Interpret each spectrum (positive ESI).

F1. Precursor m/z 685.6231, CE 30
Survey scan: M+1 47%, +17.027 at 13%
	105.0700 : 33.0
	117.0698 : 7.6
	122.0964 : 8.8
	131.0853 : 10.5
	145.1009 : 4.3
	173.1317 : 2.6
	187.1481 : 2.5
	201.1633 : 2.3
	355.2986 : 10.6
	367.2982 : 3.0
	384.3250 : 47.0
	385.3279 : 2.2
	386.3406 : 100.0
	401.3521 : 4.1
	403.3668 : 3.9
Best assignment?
Ion formula probably C44H81N2O3+. Observed at 19.5 min.

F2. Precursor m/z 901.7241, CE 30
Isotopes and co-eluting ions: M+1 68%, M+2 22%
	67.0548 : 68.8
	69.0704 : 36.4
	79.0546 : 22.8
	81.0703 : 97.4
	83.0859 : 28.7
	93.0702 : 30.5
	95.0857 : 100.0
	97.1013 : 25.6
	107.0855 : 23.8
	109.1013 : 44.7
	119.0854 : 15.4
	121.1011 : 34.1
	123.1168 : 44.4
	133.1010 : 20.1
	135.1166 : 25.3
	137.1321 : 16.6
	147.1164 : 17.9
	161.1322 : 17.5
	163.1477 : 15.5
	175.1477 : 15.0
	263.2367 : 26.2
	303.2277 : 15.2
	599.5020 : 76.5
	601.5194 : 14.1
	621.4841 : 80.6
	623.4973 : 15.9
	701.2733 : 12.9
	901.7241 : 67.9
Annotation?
Ion formula probably C57H98NaO6+. Observed at 19.5 min.
Assigned peaks: 67.0548 C5H7+ | 69.0704 C5H9+ | 79.0546 C6H7+ | 81.0703 C6H9+ | 83.0859 C6H11+ | 93.0702 C7H9+ | 95.0857 C7H11+ | 97.1013 C7H13+ | 107.0855 C8H11+ | 109.1013 C8H13+ | 119.0854 C9H11+ | 121.1011 C9H13+ | 123.1168 C9H15+ | 133.1010 C10H13+ | 135.1166 C10H15+ | 137.1321 C10H17+ | 147.1164 C11H15+ | 161.1322 C12H17+ | 163.1477 C12H19+ | 175.1477 C13H19+ | 263.2367 C18H31O+ | 599.5020 C37H68NaO4+ | 601.5194 C39H69O4+ | 621.4841 C39H66NaO4+ | 901.7241 C57H98NaO6+ precursor

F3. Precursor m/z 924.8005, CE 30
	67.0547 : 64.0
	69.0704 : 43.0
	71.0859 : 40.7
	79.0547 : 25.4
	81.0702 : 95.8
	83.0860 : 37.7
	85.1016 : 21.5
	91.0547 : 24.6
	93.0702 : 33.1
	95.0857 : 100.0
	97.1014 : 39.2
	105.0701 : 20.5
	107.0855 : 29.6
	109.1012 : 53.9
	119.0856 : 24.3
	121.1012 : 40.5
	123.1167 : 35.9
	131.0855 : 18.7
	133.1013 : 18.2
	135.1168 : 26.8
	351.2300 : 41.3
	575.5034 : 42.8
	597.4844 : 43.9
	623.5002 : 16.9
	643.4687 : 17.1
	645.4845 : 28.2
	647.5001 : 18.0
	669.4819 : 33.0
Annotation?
Ion C59H106NO6+, likely [M+NH4]+ of C59H102O6; structure open. (p = 0.99). Observed at 19.4 min.
Assigned peaks: 67.0547 C5H7+ | 69.0704 C5H9+ | 71.0859 C5H11+ | 79.0547 C6H7+ | 81.0702 C6H9+ | 83.0860 C6H11+ | 85.1016 C6H13+ | 91.0547 C7H7+ | 93.0702 C7H9+ | 95.0857 C7H11+ | 97.1014 C7H13+ | 105.0701 C8H9+ | 107.0855 C8H11+ | 109.1012 C8H13+ | 119.0856 C9H11+ | 121.1012 C9H13+ | 123.1167 C9H15+ | 131.0855 C10H11+ | 133.1013 C10H13+ | 135.1168 C10H15+ | 575.5034 C37H67O4+

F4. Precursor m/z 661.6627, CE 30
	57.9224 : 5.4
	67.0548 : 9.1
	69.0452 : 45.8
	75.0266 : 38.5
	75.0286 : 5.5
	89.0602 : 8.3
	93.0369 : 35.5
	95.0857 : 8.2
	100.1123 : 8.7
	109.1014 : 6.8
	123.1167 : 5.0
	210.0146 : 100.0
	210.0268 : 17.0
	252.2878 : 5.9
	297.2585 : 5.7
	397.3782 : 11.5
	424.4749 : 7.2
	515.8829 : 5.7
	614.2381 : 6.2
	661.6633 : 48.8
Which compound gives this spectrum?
Small ions: 109.1014 C8H13+, 100.1123 C6H14N+, 95.0857 C7H11+, 89.0602 C4H9O2+, 69.0452 C3H5N2+, 67.0548 C5H7+. Observed at 19.5 min.

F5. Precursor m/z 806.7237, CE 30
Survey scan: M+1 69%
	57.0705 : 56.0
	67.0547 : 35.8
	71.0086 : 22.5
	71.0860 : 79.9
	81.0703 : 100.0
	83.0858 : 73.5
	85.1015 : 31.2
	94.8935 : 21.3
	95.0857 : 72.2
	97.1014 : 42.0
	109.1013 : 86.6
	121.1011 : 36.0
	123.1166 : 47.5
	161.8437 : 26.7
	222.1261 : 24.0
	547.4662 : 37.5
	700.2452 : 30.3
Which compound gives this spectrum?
Ion formula probably C50H96NO6+. (p = 0.56). Observed at 19.5 min.
Assigned peaks: 57.0705 C4H9+ | 67.0547 C5H7+ | 71.0860 C5H11+ | 81.0703 C6H9+ | 83.0858 C6H11+ | 85.1015 C6H13+ | 95.0857 C7H11+ | 97.1014 C7H13+ | 109.1013 C8H13+ | 121.1011 C9H13+ | 123.1166 C9H15+ | 222.1261 C13H18O3+•

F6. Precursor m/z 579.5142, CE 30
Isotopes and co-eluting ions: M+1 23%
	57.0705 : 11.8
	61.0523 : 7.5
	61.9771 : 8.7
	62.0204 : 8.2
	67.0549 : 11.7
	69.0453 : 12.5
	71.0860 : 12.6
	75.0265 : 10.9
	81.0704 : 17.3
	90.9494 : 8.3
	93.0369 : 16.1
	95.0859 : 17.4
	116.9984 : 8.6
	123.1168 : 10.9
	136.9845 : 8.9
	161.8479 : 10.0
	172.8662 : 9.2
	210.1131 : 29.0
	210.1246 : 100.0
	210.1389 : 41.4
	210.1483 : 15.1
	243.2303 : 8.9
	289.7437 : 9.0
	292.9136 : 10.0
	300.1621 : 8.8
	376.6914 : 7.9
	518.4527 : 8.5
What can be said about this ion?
Small ions: 123.1168 C9H15+, 95.0859 C7H11+, 81.0704 C6H9+, 71.0860 C5H11+. Observed at 19.4 min.

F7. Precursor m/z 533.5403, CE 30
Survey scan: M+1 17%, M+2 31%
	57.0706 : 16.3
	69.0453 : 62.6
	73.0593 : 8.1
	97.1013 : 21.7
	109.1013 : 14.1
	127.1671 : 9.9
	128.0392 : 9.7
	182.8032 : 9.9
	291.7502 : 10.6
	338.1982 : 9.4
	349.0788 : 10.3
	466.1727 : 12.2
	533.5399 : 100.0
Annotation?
Formula candidates: C35H69N2O+ (score 0.18, explains 36%). Small ions: 109.1013 C8H13+, 97.1013 C7H13+, 69.0453 C3H5N2+. Observed at 19.4 min.

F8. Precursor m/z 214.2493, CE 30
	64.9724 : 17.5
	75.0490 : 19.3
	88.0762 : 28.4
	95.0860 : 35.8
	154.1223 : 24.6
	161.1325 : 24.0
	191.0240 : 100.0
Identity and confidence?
Unknown. Observed at 19.4 min.

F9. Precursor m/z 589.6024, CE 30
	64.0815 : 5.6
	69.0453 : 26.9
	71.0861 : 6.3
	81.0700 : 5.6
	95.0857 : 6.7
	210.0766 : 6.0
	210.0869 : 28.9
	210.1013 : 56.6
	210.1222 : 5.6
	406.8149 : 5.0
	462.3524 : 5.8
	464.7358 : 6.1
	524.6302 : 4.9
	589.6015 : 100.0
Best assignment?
Small ions: 95.0857 C7H11+, 81.0700 C6H9+, 71.0861 C5H11+, 69.0453 C3H5N2+. Observed at 19.5 min.

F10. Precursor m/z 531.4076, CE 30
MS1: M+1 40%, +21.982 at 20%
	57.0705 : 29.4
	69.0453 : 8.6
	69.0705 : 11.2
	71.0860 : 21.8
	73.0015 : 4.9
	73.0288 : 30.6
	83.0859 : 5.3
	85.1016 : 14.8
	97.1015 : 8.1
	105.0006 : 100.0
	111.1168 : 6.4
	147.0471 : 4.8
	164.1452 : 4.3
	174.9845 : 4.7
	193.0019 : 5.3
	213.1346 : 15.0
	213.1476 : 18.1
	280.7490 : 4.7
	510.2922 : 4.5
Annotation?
Likely CCCCCCCCCCCCOC(=O)CCSCCC(=O)OCCCCCCC(O)CCCCC or a close isomer (C30H58O5S, [M+H]+). (p = 0.83). Observed at 19.4 min.
Assigned peaks: 57.0705 C4H9+ | 69.0705 C5H9+ | 71.0860 C5H11+ | 73.0288 C3H5O2+ | 83.0859 C6H11+ | 85.1016 C6H13+ | 97.1015 C7H13+ | 105.0006 C3H5O2S+ | 111.1168 C8H15+ | 147.0471 C6H11O2S+
Ranked candidates for C30H58O5S [M+H]+: Didodecyl 3,3'-sulphinylbispropionate, CCCCCCCCCCCCOC(=O)CC[S+]([O-])CCC(=O)OCCCCCCCCCCCC: 30% | CCCCCCCCCCCCOC(=O)CCSCCC(=O)OCCCCCCC(O)CCCCC: 5% | CCCCCCCCCCCCOC(=O)CCSCC(O)C(=O)OCCCCCCCCCCCC: 4% | CC(C)CCCCCCCCCOC(=O)CC[S+]([O-])CCC(=O)OCCCCCCCCCC(C)C (in silico): 3% | CCCCCCCCCCCCOC(=O)CCSCCC(=O)OCCCCCCCCCCCCO (in silico): 3% | something else: 55%

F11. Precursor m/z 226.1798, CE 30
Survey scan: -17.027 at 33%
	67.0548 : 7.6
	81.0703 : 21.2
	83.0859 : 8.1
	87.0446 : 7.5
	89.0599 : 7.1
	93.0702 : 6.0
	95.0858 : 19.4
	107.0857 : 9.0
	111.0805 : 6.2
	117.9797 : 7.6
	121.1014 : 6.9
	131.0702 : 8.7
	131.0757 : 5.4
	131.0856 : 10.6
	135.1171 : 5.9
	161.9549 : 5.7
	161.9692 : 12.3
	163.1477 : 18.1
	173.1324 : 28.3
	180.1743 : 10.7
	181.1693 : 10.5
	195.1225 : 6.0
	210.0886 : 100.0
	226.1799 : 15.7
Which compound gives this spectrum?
Composition C13H24NO2+; not identified further. Observed at 19.4 min.

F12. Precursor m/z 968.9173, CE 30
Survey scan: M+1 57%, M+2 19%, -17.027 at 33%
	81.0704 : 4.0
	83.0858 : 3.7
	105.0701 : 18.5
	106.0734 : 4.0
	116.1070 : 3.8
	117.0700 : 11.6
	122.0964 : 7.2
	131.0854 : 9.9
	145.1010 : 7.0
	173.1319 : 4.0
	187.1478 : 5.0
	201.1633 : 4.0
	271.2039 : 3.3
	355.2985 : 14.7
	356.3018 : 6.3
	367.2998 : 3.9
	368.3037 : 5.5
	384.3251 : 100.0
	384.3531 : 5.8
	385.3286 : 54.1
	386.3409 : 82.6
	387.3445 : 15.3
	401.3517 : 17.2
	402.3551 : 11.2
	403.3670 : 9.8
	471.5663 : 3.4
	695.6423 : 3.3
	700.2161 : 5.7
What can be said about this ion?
Small ions: 145.1010 C11H13+, 131.0854 C10H11+, 122.0964 C8H12N+, 117.0700 C9H9+, 105.0701 C8H9+. Observed at 19.5 min.

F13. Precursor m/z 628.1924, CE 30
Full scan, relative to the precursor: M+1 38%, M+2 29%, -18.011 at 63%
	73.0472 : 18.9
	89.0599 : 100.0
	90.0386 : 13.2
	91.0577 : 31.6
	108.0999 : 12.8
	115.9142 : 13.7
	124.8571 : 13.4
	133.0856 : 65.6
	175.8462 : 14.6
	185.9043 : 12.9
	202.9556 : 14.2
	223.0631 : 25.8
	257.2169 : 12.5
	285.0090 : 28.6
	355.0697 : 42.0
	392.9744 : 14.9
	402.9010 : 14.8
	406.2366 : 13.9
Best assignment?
Small ions: 133.0856 C6H13O3+, 89.0599 C4H9O2+. Observed at 19.4 min.

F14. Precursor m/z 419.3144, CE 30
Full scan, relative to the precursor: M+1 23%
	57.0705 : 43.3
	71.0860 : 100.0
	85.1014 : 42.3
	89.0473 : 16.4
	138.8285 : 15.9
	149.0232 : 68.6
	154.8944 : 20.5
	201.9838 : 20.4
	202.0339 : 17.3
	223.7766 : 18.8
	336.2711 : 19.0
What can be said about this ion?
Ion C26H43O4+, likely [M+H]+ of C26H42O4; structure open. (p = 0.94). Observed at 19.5 min.
Assigned peaks: 57.0705 C4H9+ | 71.0860 C5H11+ | 85.1014 C6H13+ | 149.0232 C8H5O3+
Ranked candidates for C26H42O4 [M+H]+: Diisononyl phthalate, CC(C)CCCCCCOC(=O)c1ccccc1C(=O)OCCCCCCC(C)C: 30% | Bis(3,5,5-trimethylhexyl) phthalate, CC(CCOC(=O)c1ccccc1C(=O)OCCC(C)CC(C)(C)C)CC(C)(C)C: 8% | Maxacalcitol, C=C1C(=CC=C2CCCC3(C)C2CCC3C(C)OCCC(C)(C)O)CC(O)CC1O: 6% | bis(2,4-dimethylheptyl) benzene-1,2-dicarboxylate, CCCC(C)CC(C)COC(=O)c1ccccc1C(=O)OCC(C)CC(C)CCC: 4% | CC(C)CCCCCCCOC(=O)c1ccccc1C(=O)OCCCCCC(C)C: 3% | something else: 49%

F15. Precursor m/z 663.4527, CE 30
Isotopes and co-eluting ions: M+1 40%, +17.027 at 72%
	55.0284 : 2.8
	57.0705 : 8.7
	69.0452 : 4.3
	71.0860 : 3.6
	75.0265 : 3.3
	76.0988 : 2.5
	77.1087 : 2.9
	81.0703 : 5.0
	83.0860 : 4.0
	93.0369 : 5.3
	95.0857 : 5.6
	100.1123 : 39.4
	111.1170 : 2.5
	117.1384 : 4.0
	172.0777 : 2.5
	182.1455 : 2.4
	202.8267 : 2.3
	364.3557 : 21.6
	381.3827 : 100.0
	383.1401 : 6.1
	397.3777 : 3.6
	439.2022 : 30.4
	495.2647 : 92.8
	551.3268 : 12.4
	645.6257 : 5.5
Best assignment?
Ion C42H64O4P+, likely [M+H]+ of C42H63O4P; structure open. Observed at 19.5 min.

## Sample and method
Instrument: Thermo Q Exactive HF-X Orbitrap
Preparation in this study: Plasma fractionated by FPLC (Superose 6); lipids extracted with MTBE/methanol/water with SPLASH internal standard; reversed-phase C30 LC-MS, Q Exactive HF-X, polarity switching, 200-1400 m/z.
This injection: run type: pooled QC; method: reversed phase C30, polarity switching; sample source: Plasma VLDL Fraction; sec fraction: QC Pool; chromatography: Reversed phase; Thermo Accucore C30 (150 x 2.1 mm, 2.6 µm)
Project: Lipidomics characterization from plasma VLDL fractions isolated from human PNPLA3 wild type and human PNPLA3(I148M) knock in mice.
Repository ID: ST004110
